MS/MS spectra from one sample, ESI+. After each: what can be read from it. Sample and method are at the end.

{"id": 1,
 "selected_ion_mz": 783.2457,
 "peak_list": {"783.2452": [100, "precursor"],"181.0508": 17,"365.0832": [11, "C15H18NaO9+"],"167.0695": [10, "C9H11O3+"],"441.1465": [10, "C13H29O16+"],"440.1430": [9, "C22H25NaO8+•"],"437.2457": 9,"131.0807": 8,"202.1334": 7,"219.1376": [6, "C14H19O2+"]}}
Result: Likely formula C37H44O17 ([M+Na]+, ion C37H44NaO17+). This ion alone may not settle the call. Confidence 0.79. Retention time: 3.8 min.

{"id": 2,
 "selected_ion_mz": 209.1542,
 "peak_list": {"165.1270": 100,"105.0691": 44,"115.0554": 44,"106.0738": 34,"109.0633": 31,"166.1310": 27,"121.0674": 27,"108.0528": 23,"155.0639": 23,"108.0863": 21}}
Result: Tentative composition C13H21O2+. Much of the strong signal is not assigned to this ion. Retention time: 3.8 min.

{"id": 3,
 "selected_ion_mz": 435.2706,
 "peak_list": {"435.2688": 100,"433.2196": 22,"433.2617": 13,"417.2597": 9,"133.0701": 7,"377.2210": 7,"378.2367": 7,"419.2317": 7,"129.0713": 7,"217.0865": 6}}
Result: Neutral losses: H2O to 417.2597. No confident formula. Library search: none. Retention time: 4.1 min.

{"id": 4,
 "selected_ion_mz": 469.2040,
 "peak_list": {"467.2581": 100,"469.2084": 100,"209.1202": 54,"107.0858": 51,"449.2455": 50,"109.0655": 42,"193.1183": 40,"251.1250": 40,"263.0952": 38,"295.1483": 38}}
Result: Small ions: 109.0655 C7H9O+, 107.0858 C8H11+. No confident formula. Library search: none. Retention time: 4.0 min.

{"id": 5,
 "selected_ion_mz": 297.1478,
 "peak_list": {"103.0555": 100,"107.0494": [96, "C7H7O+"],"131.0481": [62, "C9H7O+"],"115.0538": [48, "C9H7+"],"132.0564": [45, "C9H8O+•"],"199.0765": [43, "C13H11O2+"],"105.0698": [39, "C8H9+"],"211.0761": [38, "C14H11O2+"],"133.0642": [36, "C9H9O+"],"128.0624": [36, "C10H8+•"]}}
Result: Likely formula C19H20O3 ([M+H]+, ion C19H21O3+). Confidence 0.98. Retention time: 3.6 min.

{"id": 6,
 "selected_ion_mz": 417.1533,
 "peak_list": {"167.0701": [100, "C9H11O3+"],"173.0614": 20,"181.0482": 19,"168.0734": 16,"123.0463": 10,"233.1130": 8,"145.0650": [7, "C10H9O+"],"115.0513": 6,"117.0677": 6,"152.0417": 5}}
Result: Likely formula C22H24O8 ([M+H]+, ion C22H25O8+). A better scan would help confirm this. Confidence 0.77. Retention time: 3.6 min.
Structure candidates for C22H24O8 [M+H]+, most likely first: COc1cc(C2OCC3C(c4cc(OC)c(O)c(OC)c4)OCC23)cc(C=O)c1O, p=0.15; COc1cc(C2OCC3C(c4cc(OC)c5c(c4)OCO5)OCC23)cc(OC)c1O, p=0.05; COc1cc(CC2C(=O)OCC2Cc2cc(OC)c3c(c2)OCO3)cc(OC)c1O, p=0.04; something else, p=0.76

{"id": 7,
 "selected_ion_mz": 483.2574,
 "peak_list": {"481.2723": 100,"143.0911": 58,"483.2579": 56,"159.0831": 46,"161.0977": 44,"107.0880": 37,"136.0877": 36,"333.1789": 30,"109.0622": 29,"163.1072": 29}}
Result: Small ions: 163.1072 C6H15N2O3+. No confident formula. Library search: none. Retention time: 4.3 min.

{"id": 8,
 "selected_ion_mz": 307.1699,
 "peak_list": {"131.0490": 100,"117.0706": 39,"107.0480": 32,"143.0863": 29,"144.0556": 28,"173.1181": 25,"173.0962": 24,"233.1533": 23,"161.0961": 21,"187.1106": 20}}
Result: Small ions: 173.1181 C9H17O3+, 143.0863 C11H11+, 117.0706 C9H9+. No confident formula. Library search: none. Retention time: 3.8 min.

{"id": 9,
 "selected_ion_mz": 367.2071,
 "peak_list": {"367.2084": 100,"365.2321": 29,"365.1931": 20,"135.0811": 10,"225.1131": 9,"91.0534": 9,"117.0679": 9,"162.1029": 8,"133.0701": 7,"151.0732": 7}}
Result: Small ions: 135.0811 C9H11O+, 91.0534 C7H7+. No confident formula. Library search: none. Retention time: 4.1 min.

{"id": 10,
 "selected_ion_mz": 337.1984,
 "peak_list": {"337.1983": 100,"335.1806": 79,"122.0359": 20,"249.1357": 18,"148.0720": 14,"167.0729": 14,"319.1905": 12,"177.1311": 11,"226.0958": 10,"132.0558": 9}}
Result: No confident formula. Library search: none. Retention time: 4.1 min.

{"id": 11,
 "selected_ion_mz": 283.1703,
 "peak_list": {"107.0494": [100, "C7H7O+"],"108.0511": 21,"165.0694": [17, "C13H9+"],"133.0628": 16,"117.0710": 15,"103.0573": 11,"211.0730": 11,"105.0688": [10, "C8H9+"],"121.0620": 9,"181.0634": 9}}
Result: Tentative composition C19H23O2+. Confidence 0.84. Retention time: 3.8 min.

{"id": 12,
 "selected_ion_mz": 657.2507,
 "peak_list": {"181.0506": [100, "C9H9O4+"],"335.1818": 15,"182.0548": 15,"184.0717": [14, "C9H12O4+•"],"107.0481": [9, "C7H7O+"],"123.0461": 9,"349.1986": [9, "C20H29O5+"],"351.2112": [9, "C27H27+"],"149.0609": 8,"133.0667": 8}}
Result: Tentative composition C34H41O13+. A better scan would help confirm this. Confidence 0.76. Retention time: 3.9 min.

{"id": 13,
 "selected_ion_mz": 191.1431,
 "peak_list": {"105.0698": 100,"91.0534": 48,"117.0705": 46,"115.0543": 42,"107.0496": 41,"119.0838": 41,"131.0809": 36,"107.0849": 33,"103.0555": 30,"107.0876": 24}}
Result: Likely formula C13H18O ([M+H]+, ion C13H19O+). Retention time: 3.8 min.

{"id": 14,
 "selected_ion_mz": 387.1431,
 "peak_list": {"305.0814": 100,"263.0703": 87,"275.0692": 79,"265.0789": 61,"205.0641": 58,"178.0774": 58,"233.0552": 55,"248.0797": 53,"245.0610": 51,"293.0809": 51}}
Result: Tentative composition C21H23O7+. A better scan would help confirm this. Much of the strong signal is not assigned to this ion. Retention time: 3.9 min.

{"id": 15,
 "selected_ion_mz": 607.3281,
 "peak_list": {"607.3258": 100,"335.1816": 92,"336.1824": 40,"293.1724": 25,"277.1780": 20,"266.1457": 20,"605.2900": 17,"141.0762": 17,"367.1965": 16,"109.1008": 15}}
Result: Small ions: 141.0762 C5H9N4O+, 109.1008 C8H13+. No confident formula. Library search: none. Retention time: 4.0 min.

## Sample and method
Organism listed for the study: Homo sapiens
MS platform: maXis
Study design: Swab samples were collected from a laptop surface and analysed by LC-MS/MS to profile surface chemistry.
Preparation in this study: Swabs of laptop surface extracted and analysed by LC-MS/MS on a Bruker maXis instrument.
Material: laptop surface swab
Setting: laptop surface
Study: laptop v3
Accession: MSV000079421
